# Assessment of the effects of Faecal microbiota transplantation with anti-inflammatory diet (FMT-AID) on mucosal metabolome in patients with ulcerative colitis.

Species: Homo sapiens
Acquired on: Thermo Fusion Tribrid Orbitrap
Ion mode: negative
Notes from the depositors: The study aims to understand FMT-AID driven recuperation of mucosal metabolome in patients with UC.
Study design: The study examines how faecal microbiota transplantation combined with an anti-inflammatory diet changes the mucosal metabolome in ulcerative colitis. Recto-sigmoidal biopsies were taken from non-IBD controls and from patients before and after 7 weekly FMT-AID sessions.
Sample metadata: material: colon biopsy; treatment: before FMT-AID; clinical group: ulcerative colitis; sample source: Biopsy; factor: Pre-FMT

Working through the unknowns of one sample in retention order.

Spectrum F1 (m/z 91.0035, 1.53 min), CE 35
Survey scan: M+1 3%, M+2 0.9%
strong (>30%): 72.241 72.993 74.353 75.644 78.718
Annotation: The ion is C2H3O4-. A better scan would help confirm this. Some main peaks are unassigned, so the spectrum may be mixed.

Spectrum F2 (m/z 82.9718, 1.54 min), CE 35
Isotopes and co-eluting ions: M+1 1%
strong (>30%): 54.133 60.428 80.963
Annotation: Reads as inorganic or metal-containing ion. A better scan would help confirm this. Estimated probability 0.78.

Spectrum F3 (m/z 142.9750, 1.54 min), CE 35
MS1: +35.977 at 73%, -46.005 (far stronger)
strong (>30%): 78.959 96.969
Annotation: Tentative composition CH4O6P-. Estimated probability 0.87.
Fragment ions: 78.959 O3P- loss of CH2O2 + H2O; 96.969 H2O4P- loss of CH2O2

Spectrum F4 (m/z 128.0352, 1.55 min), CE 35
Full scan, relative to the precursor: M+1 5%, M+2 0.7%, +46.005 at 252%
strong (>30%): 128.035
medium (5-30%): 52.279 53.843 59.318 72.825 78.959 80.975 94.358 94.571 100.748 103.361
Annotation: Tentative composition C5H6NO3-. A better scan would help confirm this.

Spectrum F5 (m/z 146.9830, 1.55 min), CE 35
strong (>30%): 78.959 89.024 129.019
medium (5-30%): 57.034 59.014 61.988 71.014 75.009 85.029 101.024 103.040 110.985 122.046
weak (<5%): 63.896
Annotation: No confident formula. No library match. The spectrum may be mixed.

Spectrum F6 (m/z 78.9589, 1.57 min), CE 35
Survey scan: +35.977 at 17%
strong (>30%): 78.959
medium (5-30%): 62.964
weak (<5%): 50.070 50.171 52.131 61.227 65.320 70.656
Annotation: The ion is O3P-. Possibly formed in the source.

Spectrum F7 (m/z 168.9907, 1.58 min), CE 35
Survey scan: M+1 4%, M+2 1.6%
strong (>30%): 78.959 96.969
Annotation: Tentatively Glyceraldehyde 3-phosphate, O=CC(O)COP(=O)(O)O (C3H7O6P, [M-H]-). Estimated probability 0.61.
Structure candidates for C3H7O6P [M-H]-, most likely first: 61% Glyceraldehyde 3-phosphate, O=CC(O)COP(=O)(O)O; 39% none of these
Fragment ions: 78.959 O3P- loss of C3H6O3; 96.969 H2O4P- loss of C3H4O2

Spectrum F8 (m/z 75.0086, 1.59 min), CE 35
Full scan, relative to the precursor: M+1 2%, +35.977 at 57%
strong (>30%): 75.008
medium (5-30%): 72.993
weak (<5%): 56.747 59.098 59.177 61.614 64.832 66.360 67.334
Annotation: The ion is C2H3O3-. A better scan would help confirm this.

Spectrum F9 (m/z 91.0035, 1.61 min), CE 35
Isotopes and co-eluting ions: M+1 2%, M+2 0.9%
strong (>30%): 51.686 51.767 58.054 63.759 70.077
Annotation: The ion is C2H3O4-. A better scan would help confirm this. Some main peaks are unassigned, so the spectrum may be mixed.

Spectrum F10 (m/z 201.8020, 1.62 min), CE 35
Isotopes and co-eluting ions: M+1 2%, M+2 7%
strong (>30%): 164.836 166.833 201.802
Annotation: Reads as inorganic or metal-containing ion. Estimated probability 0.80.

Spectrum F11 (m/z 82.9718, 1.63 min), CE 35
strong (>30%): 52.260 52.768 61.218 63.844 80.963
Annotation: Reads as inorganic or metal-containing ion. A better scan would help confirm this. Estimated probability 0.78.

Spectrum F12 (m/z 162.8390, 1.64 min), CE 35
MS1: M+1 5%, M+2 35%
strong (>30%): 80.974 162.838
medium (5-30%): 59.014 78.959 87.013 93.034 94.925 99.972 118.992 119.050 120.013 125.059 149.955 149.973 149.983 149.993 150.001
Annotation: Reads as inorganic or metal-containing ion. Estimated probability 0.80.

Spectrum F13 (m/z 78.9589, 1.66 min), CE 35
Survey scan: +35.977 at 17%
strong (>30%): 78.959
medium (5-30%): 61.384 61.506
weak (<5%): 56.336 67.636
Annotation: Tentative composition O3P-. Possibly formed in the source.

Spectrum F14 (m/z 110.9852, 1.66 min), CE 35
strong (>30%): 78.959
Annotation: [M-H]- of CH5O4P, probably Methyl dihydrogen phosphate, COP(=O)(O)O. Estimated probability 0.75. The spectrum may be mixed.
Structure candidates for CH5O4P [M-H]-, most likely first: 75% Methyl dihydrogen phosphate, COP(=O)(O)O; 25% none of these
Fragment ions: 78.959 O3P- metaphosphate

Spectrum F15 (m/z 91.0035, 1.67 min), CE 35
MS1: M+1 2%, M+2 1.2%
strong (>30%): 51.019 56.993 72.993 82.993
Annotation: The ion is C2H3O4-. A better scan would help confirm this. Some main peaks are unassigned, so the spectrum may be mixed.

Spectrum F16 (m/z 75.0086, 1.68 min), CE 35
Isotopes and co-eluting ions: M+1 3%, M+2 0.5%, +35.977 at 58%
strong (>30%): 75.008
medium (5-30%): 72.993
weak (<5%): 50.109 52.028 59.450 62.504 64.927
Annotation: Tentative composition C2H3O3-.

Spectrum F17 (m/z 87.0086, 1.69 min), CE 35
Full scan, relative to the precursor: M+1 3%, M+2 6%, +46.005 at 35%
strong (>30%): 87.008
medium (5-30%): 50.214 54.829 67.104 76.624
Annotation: Tentative composition C3H3O3-. This ion alone may not settle the call.

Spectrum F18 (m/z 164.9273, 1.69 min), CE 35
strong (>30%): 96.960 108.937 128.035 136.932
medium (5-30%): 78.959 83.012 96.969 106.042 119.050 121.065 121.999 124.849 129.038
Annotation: Reads as inorganic or metal-containing ion. Estimated probability 0.80. The spectrum may be mixed.

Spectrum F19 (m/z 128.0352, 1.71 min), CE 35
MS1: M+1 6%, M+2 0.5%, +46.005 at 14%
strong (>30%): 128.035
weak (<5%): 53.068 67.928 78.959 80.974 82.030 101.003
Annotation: Tentative composition C5H6NO3-.

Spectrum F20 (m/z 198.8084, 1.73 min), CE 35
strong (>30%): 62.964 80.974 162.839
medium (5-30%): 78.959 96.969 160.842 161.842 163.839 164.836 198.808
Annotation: Reads as inorganic or metal-containing ion. Estimated probability 0.80. The spectrum may be mixed.

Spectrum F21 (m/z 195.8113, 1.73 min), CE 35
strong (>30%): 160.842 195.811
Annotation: Reads as inorganic or metal-containing ion. Estimated probability 0.80.

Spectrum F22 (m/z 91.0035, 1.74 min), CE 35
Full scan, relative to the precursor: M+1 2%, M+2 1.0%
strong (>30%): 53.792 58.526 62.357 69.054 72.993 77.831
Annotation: The ion is C2H3O4-. A better scan would help confirm this. Some main peaks are unassigned, so the spectrum may be mixed.

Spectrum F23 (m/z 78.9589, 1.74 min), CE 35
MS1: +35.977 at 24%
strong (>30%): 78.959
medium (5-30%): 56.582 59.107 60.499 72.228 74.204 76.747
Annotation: The ion is O3P-. Possibly formed in the source.

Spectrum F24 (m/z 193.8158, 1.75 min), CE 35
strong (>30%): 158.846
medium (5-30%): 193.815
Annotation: Reads as inorganic or metal-containing ion. A better scan would help confirm this. Estimated probability 0.78.

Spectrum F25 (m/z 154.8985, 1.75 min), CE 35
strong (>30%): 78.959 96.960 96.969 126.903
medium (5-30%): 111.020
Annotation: Reads as inorganic or metal-containing ion. Estimated probability 0.80. The spectrum may be mixed.
